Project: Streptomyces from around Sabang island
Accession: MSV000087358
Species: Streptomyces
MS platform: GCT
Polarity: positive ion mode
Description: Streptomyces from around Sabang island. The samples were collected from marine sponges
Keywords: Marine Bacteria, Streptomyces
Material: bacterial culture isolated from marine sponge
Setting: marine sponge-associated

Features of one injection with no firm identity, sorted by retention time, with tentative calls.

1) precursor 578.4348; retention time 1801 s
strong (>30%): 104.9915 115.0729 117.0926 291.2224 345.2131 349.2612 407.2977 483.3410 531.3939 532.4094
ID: No confident formula. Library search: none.

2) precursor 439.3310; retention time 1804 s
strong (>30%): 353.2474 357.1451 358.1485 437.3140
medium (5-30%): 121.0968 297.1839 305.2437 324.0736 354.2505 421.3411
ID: Low-mass fragments fit 121.0968 C4H13N2O2+. No confident formula. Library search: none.

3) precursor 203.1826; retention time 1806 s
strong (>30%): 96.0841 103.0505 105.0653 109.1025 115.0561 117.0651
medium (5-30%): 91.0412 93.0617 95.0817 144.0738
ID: Low-mass fragments fit 109.1025 C8H13+. No confident formula. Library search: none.

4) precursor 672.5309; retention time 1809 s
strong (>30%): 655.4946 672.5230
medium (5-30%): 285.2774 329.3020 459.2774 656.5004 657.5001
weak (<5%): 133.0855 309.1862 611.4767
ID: Tentative composition C34H74NO11+. This spectrum alone may not be enough to confirm it.

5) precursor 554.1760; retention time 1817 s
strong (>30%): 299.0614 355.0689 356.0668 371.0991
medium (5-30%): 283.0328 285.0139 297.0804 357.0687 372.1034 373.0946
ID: Reads as siloxane background ion.

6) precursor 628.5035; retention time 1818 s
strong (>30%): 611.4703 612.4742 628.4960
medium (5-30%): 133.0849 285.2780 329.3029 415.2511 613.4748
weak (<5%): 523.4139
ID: Tentative composition C32H70NO10+.
Fragment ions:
285.2780 = C18H37O2+
611.4703 = C32H67O10+ (NH3 lost)
628.4960 = precursor

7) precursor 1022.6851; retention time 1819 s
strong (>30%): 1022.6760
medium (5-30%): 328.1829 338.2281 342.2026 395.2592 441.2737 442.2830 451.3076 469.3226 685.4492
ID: [M+H]+ of C52H91N7O13; probably Surfactin B, CC(C)CCCCCCCCC1CC(=O)NC(CCC(=O)O)C(=O)NC(CC(C)C)C(=O)NC(CC(C)C)C(=O)NC(C(C)C)C(=O)NC(CC(=O)O)C(=O)NC(CC(C)C)C(=O)NC(CC(C)C)C(=O)O1 or a near isomer.
Possible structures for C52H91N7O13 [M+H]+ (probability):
43% Surfactin B, CC(C)CCCCCCCCC1CC(=O)NC(CCC(=O)O)C(=O)NC(CC(C)C)C(=O)NC(CC(C)C)C(=O)NC(C(C)C)C(=O)NC(CC(=O)O)C(=O)NC(CC(C)C)C(=O)NC(CC(C)C)C(=O)O1
17% Surfactin, CCCCCCCCCCCC1CC(=O)NC(CCC(=O)O)C(=O)NC(CC(C)C)C(=O)NC(CC(C)C)C(=O)NC(C(C)C)C(=O)NC(CC(=O)O)C(=O)NC(CC(C)C)C(=O)NC(CC(C)C)C(=O)O1
40% not listed

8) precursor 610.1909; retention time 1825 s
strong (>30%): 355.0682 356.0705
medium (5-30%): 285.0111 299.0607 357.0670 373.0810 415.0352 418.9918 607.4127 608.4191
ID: Reads as siloxane background ion.

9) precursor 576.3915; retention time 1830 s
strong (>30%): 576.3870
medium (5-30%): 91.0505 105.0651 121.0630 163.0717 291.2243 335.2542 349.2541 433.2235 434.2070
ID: Low-mass fragments fit 105.0651 C3H9N2O2+. No confident formula. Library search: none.

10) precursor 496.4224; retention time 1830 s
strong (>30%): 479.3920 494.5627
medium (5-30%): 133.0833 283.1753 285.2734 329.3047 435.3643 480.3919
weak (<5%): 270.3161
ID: Ion C26H58NO7+, likely [M+NH4]+ of C26H54O7; structure open.

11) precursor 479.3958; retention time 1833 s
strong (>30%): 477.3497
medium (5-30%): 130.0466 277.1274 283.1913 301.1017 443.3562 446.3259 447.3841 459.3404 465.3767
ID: Tentative composition C26H55O7+. Another ion of the same compound would help confirm this. Some main peaks are unassigned, so the spectrum may be mixed.

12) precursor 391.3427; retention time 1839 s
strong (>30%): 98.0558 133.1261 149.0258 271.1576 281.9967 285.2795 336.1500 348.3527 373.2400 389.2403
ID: Tentative composition C22H47O5+. Another ion of the same compound would help confirm this. Some main peaks are unassigned, so the spectrum may be mixed.

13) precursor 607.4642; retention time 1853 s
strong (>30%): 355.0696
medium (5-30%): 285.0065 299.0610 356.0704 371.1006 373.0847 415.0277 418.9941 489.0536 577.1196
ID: Reads as siloxane background ion.

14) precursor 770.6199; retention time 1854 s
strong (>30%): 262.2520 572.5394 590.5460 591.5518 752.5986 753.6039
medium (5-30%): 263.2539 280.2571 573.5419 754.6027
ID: Ion formula C44H84NO9+; adduct and structure open. Class: Sphingolipids.
Fragment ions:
262.2520 = C18H32N+
572.5394 = C38H70NO2+
590.5460 = C42H70O+•
591.5518 = C42H71O+

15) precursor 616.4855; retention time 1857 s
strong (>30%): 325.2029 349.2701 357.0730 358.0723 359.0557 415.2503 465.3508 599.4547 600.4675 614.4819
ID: Precursor loses NH3 to 599.4547. No confident formula. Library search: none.

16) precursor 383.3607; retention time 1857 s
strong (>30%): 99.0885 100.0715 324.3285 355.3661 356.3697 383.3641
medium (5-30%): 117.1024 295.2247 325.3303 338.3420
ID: Precursor loses CO to 355.3661. Low-mass fragments fit 117.1024 C5H13N2O+. No confident formula. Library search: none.

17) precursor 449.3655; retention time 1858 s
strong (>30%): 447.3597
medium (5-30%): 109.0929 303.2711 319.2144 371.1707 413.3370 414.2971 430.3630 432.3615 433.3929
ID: Tentative composition C28H49O4+.

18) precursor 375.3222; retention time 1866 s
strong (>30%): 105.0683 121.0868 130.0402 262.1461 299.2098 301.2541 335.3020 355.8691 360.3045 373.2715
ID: Low-mass fragments fit 121.0868 C5H13O3+. No confident formula. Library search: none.

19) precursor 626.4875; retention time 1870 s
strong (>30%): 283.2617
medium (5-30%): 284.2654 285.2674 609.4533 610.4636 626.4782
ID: Tentative composition C32H68NO10+.

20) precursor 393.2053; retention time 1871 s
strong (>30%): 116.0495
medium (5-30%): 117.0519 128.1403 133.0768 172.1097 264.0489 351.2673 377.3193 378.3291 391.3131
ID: Ion C21H25N6O2+, likely [M+H]+ of C21H24N6O2; structure open.
Fragment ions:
116.0495 = C8H6N+
133.0768 = C8H9N2+
172.1097 = C7H14N3O2+

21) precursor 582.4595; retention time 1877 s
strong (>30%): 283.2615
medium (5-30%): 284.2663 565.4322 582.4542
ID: Precursor loses NH3 to 565.4322. No confident formula. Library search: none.

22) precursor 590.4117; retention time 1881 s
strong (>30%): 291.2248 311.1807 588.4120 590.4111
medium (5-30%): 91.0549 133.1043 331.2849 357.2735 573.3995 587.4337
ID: Low-mass fragments fit 91.0549 C7H7+. Possible markers: 91.0549 (benzyl or tropylium). No confident formula. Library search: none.

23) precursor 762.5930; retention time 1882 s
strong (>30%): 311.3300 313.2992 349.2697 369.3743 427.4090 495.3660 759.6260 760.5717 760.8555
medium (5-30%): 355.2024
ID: No confident formula. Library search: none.

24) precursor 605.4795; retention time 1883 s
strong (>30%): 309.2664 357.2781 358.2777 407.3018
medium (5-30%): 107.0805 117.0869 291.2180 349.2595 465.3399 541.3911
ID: Tentative composition C37H65O6+. A better scan would help confirm this. Some main peaks are unassigned, so the spectrum may be mixed.

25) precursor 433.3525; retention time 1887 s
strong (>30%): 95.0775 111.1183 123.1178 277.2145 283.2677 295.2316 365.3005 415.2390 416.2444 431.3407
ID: Low-mass fragments fit 123.1178 C9H15+, 111.1183 C8H15+. No confident formula. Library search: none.

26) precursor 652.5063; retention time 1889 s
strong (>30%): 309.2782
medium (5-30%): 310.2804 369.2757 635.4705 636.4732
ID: Tentatively CCCCCCCCC=CCCCCCCCC(=O)OCCOCCOCCOCCOCCOCCOCCOCCO or a related isomer (C34H66O10, [M+NH4]+).
Fragment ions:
309.2782 = C20H37O2+
635.4705 = C34H67O10+ (NH3 lost)
Possible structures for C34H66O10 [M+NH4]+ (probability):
59% CCCCCCCCC=CCCCCCCCC(=O)OCCOCCOCCOCCOCCOCCOCCOCCO
41% not listed

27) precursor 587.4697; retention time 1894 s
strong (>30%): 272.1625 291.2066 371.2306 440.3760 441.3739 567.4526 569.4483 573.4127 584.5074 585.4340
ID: Tentative composition C37H63O5+. Another ion of the same compound would help confirm this. Some main peaks are unassigned, so the spectrum may be mixed.

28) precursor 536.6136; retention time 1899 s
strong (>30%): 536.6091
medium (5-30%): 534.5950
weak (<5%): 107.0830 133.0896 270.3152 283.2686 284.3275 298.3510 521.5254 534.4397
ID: Formula candidates: C37H78N+ (score 0.12, explains 29%). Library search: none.

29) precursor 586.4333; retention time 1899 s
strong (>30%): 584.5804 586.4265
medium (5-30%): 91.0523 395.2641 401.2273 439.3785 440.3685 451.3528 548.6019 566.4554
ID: No confident formula. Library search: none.

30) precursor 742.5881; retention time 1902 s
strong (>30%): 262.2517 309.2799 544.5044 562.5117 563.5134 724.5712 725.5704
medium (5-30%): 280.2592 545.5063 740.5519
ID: Ion C42H80NO9+, likely [M+H]+ of C42H79NO9; structure open.
Fragment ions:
262.2517 = C18H32N+
309.2799 = C20H37O2+
562.5117 = C40H66O+•
724.5712 = C42H78NO8+ (H2O lost)

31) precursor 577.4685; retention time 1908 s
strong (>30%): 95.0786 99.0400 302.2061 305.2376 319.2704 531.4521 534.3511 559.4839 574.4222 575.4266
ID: Tentative composition C32H65O8+. Another ion of the same compound would help confirm this.

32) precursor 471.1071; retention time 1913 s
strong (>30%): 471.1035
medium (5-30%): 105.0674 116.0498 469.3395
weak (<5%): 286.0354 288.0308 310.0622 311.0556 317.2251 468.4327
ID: Low-mass fragments fit 116.0498 C8H6N+. No confident formula. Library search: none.

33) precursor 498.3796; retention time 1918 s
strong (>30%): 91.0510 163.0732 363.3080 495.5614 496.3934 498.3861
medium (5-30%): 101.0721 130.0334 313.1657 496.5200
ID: Low-mass fragments fit 101.0721 C4H9N2O+. No confident formula. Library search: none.

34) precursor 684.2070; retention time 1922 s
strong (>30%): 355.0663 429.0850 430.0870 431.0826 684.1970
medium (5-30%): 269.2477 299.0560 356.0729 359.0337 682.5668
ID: Reads as siloxane background ion.
